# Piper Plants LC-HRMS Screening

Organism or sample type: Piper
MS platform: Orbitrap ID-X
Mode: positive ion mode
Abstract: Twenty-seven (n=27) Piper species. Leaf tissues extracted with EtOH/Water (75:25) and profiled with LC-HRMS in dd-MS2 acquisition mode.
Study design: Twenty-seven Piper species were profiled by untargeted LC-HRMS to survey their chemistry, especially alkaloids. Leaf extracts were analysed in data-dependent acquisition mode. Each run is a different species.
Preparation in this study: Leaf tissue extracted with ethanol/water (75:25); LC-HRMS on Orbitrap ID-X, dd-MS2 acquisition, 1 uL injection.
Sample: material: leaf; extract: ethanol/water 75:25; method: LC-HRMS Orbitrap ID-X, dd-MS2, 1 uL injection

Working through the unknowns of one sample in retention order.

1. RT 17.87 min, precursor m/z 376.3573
strong (>30%): 376.3578 [precursor] 112.0754 [C6H10NO+] 86.0961 [C5H12N+] 69.0696 [C5H9+]
medium (5-30%): 154.1224 [C9H16NO+] 109.1009 [C8H13+] 98.0597 [C5H8NO+] 95.0852 [C7H11+] 84.0805 [C5H10N+] 83.0853 [C6H11+] 81.0696 [C6H9+] 81.0332 [C5H5O+] 72.0805 [C4H10N+] 67.0539 [C5H7+]
weak (<5%): 168.1381 [C10H18NO+] 140.1069 95.0490 70.0649 [C4H8N+]
Call: A weak lead: FA 20:2 amide of piperidine, C25H45NO, [M+H]+. (p = 0.62)

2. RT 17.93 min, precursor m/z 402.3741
strong (>30%): 112.0756 [C6H10NO+] 95.0853 [C7H11+] 86.0962 [C5H12N+] 81.0695 [C6H9+] 69.0696 [C5H9+]
medium (5-30%): 121.1005 [C9H13+] 113.0794 109.1015 [C8H13+] 96.0887 95.0488 [C6H7O+] 87.0997 84.0807 [C5H10N+] 83.0855 [C6H11+] 82.0729 81.0334 [C5H5O+] 79.0543 [C6H7+] 70.0732 67.0541 [C5H7+]
Call: A weak lead: FA 22:3 amide of piperidine, C27H47NO, [M+H]+. (p = 0.56)

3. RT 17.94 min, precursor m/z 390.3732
strong (>30%): 390.3731 [precursor] 98.0596 [C5H8NO+] 72.0804 [C4H10N+]
medium (5-30%): 95.0851 [C7H11+] 83.0851 [C6H11+] 81.0695 [C6H9+] 70.0647 [C4H8N+] 69.0695 [C5H9+] 67.0538 [C5H7+]
weak (<5%): 278.2480 264.2319 152.1065 126.0909 [C7H12NO+] 124.0752 [C7H10NO+] 114.0909 109.1007 [C8H13+] 97.1007 [C7H13+] 93.0694
Call: Likely formula C26H47NO ([M+H]+, ion C26H48NO+). (p = 0.97)

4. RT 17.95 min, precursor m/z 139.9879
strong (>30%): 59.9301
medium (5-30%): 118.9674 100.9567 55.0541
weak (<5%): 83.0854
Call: Likely inorganic or metal-containing ion. This scan alone may not settle the call. (p = 0.73)

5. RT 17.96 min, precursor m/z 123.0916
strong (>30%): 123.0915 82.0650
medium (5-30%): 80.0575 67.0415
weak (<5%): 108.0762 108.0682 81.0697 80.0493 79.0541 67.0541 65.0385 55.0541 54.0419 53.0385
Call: Ranked ion formulas (unconfirmed): C7H11N2+ (score 0.88, explains 74%). Top candidate: [M+H]+ of C7H10N2. Under C7H11N2+: peaks explained: 82.0650 C5H8N+, 81.0697 C6H9+, 80.0493 C5H6N+, 79.0541 C6H7+, 67.0541 C5H7+, 65.0385 C5H5+, 55.0541 C4H7+, 53.0385 C4H5+. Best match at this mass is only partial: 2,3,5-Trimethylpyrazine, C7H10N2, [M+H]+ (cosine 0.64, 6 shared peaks).

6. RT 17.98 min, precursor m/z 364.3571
strong (>30%): 364.3571 [precursor] 72.0804 [C4H10N+]
medium (5-30%): 98.0597 [C5H8NO+] 83.0851 [C6H11+]
weak (<5%): 126.0910 [C7H12NO+] 121.1008 97.1008 [C7H13+] 95.0852 [C7H11+] 81.0695 [C6H9+] 71.0852 70.0648 [C4H8N+] 69.0695 [C5H9+] 67.0539 [C5H7+]
Call: A weak lead: FA 20:1 amide of pyrrolidine, C24H45NO, [M+H]+. (p = 0.54)

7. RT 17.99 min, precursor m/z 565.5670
strong (>30%): 310.3105 [C20H40NO+] 282.2794 [C18H36NO+]
medium (5-30%): 327.3371 [C20H43N2O+] 309.3266 [C20H41N2+] 299.3059 [C18H39N2O+] 281.2957 [C18H37N2+]
Call: Likely N-[2-(hexadecanoylamino)ethyl]octadecanamide, CCCCCCCCCCCCCCCCCC(=O)NCCNC(=O)CCCCCCCCCCCCCCC or a close isomer (C36H72N2O2, [M+H]+). Class: Fatty Acyls. (p = 0.73).
Structure candidates for C36H72N2O2 [M+H]+, most likely first: N-[2-(hexadecanoylamino)ethyl]octadecanamide, CCCCCCCCCCCCCCCCCC(=O)NCCNC(=O)CCCCCCCCCCCCCCC (0.73) | something else (0.27)

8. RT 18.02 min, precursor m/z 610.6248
strong (>30%): 310.3114 [C20H40NO+] 282.2799 [C18H36NO+]
medium (5-30%): 327.3376 [C20H43N2O+] 309.3271 [C20H41N2+] 299.3064 [C18H39N2O+] 281.2961 [C18H37N2+]
Call: Tentative composition C38H80N3O2+. Another ion of the same compound would help confirm this. (p = 0.57)

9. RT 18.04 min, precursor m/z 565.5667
strong (>30%): 310.3109 [C20H40NO+] 282.2796 [C18H36NO+]
medium (5-30%): 327.3371 [C20H43N2O+] 309.3268 [C20H41N2+] 299.3064 [C18H39N2O+] 281.2960 [C18H37N2+]
Call: Likely N-[2-(hexadecanoylamino)ethyl]octadecanamide, CCCCCCCCCCCCCCCCCC(=O)NCCNC(=O)CCCCCCCCCCCCCCC or a close isomer (C36H72N2O2, [M+H]+). Class: Fatty Acyls. (p = 0.73).
Structure candidates for C36H72N2O2 [M+H]+, most likely first: N-[2-(hexadecanoylamino)ethyl]octadecanamide, CCCCCCCCCCCCCCCCCC(=O)NCCNC(=O)CCCCCCCCCCCCCCC (0.73) | something else (0.27)

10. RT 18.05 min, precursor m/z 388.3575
strong (>30%): 98.0599 [C5H8NO+]
medium (5-30%): 388.3590 [precursor] 137.0837 107.0490 [C7H7O+] 93.0695 [C7H9+] 81.0698 [C6H9+] 79.0540 [C6H7+] 72.0807 [C4H10N+] 70.0650 [C4H8N+]
weak (<5%): 364.4236 281.0912 136.0749 107.0853 97.1007 95.0856 [C7H11+] 83.0854 [C6H11+] 69.0698 [C5H9+] 67.0541
Call: A weak lead: FA 22:3 amide of pyrrolidine, C26H45NO, [M+H]+. (p = 0.60)

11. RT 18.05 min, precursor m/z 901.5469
strong (>30%): 605.2389 [C35H33N4O6+] 545.2179 [C33H29N4O4+]
medium (5-30%): 623.2494 [C35H35N4O7+] 573.2131 [C34H29N4O5+] 563.2303 555.2018 529.2230 517.2222 499.2133 [C32H27N4O2+]
weak (<5%): 577.2410 562.2211 535.2341 [C32H31N4O4+] 527.2066 473.1974
Call: Likely formula C55H72N4O7 ([M+H]+, ion C55H73N4O7+). (p = 0.84).
Structure candidates for C55H72N4O7 [M+H]+, most likely first: C=Cc1c(C)c2cc3nc(c4c5[nH]c(cc6nc(cc1[nH]2)C(C=O)=C6CC)c(C)c5C(=O)C4(O)C(=O)OC)C(CCC(=O)OCC=C(C)CCCC(C)CCCC(C)CCCC(C)C)C3C (0.30) | something else (0.70)

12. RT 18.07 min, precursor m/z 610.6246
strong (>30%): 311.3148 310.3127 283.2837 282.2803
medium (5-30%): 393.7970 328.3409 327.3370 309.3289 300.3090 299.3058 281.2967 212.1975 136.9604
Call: Tentative composition C38H80N3O2+. Another ion of the same compound would help confirm this.

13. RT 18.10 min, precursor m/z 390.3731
strong (>30%): 98.0599 [C5H8NO+] 72.0806 [C4H10N+]
medium (5-30%): 390.3744 [precursor] 168.1384 [C10H18NO+] 154.1225 [C9H16NO+] 140.1071 [C8H14NO+] 95.0853 [C7H11+] 81.0696 [C6H9+] 70.0649 [C4H8N+]
weak (<5%): 109.1012 [C8H13+] 83.0854 69.0697 67.0541
Call: A weak lead: FA 22:2 amide of pyrrolidine, C26H47NO, [M+H]+. (p = 0.63)

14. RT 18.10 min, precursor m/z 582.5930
strong (>30%): 282.2793 [C18H36NO+]
medium (5-30%): 299.3061 [C18H39N2O+] 281.2955 [C18H37N2+]
Call: Tentative composition C36H76N3O2+. (p = 0.51).
Structure candidates for C36H72N2O2 [M+NH4]+, most likely first: N-[2-(hexadecanoylamino)ethyl]octadecanamide, CCCCCCCCCCCCCCCCCC(=O)NCCNC(=O)CCCCCCCCCCCCCCC (0.43) | something else (0.57)

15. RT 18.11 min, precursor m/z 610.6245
strong (>30%): 310.3107 [C20H40NO+] 282.2795 [C18H36NO+]
medium (5-30%): 327.3370 [C20H43N2O+] 309.3268 [C20H41N2+] 299.3061 [C18H39N2O+] 281.2957 [C18H37N2+]
Call: Tentative composition C38H80N3O2+. Another ion of the same compound would help confirm this. (p = 0.51)

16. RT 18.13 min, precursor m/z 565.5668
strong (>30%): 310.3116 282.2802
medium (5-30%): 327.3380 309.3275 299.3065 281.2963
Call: The ion is C36H73N2O2+.

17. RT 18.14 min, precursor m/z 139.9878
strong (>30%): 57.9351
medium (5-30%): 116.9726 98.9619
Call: Likely inorganic or metal-containing ion. (p = 0.80)

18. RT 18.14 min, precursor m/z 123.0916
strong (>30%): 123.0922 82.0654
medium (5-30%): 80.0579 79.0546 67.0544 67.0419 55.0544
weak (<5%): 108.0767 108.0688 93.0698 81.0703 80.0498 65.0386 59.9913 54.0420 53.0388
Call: Ranked ion formulas (unconfirmed): C7H11N2+ (score 0.82, explains 73%). Top candidate: [M+H]+ of C7H10N2. Under C7H11N2+: fragment formulas: 82.0654 C5H8N+, 81.0703 C6H9+, 80.0498 C5H6N+, 79.0546 C6H7+, 67.0544 C5H7+, 65.0386 C5H5+, 55.0544 C4H7+, 53.0388 C4H5+. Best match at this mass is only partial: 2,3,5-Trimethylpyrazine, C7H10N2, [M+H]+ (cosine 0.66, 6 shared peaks).

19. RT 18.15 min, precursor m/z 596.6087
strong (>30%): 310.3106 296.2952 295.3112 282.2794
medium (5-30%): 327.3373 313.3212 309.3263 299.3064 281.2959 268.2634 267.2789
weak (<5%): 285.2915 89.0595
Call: Ranked ion formulas (unconfirmed): C37H78N3O2+ (score 0.17, explains 92%).

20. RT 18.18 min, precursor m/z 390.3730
strong (>30%): 98.0599 [C5H8NO+] 72.0806 [C4H10N+]
medium (5-30%): 390.3742 [precursor] 154.1227 [C9H16NO+] 140.1069 [C8H14NO+] 95.0855 [C7H11+] 81.0696 [C6H9+] 70.0649 [C4H8N+]
weak (<5%): 168.1385 [C10H18NO+] 109.1010 [C8H13+] 69.0697 67.0540 [C5H7+]
Call: A weak lead: FA 22:2 amide of pyrrolidine, C26H47NO, [M+H]+. (p = 0.63)

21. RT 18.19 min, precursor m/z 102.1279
strong (>30%): 102.1276 [precursor] 74.0962 [C4H12N+ (loss of C2H4)] 58.0650 [C3H8N+ (loss of C3H8)]
medium (5-30%): 72.0806 [C4H10N+ (loss of C2H6)]
weak (<5%): 59.0728
Call: Likely Triethylamine, CCN(CC)CC (C6H15N, [M+H]+). (p = 0.76).
Structure candidates for C6H15N [M+H]+, most likely first: Triethylamine, CCN(CC)CC (0.76) | something else (0.24)

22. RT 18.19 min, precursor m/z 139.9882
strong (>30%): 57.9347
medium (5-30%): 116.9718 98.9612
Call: Likely inorganic or metal-containing ion. (p = 0.80)

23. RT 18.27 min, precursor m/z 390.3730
strong (>30%): 98.0601 [C5H8NO+] 72.0808 [C4H10N+]
medium (5-30%): 390.3742 [precursor] 154.1230 [C9H16NO+] 140.1073 [C8H14NO+] 95.0856 [C7H11+] 81.0699 [C6H9+] 70.0652 [C4H8N+]
weak (<5%): 168.1388 [C10H18NO+] 109.1013 69.0699 67.0543
Call: Likely formula C26H47NO ([M+H]+, ion C26H48NO+). (p = 0.97)

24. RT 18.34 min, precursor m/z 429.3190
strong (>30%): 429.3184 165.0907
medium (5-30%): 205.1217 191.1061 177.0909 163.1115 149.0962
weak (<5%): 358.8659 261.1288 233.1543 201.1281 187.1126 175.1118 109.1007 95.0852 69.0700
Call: Small ions: 163.1115 C11H15O+, 149.0962 C10H13O+, 109.1007 C8H13+, 95.0852 C7H11+, 69.0700 C5H9+. Ranked ion formulas (unconfirmed): C22H46NaO6+ (score 0.23, explains 81%).

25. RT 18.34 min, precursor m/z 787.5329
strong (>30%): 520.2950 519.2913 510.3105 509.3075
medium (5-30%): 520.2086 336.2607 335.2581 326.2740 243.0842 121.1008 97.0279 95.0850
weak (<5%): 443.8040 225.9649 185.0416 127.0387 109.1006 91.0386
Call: Tentative composition C44H76NaO10+. Some main peaks are unassigned, so the spectrum may be mixed.
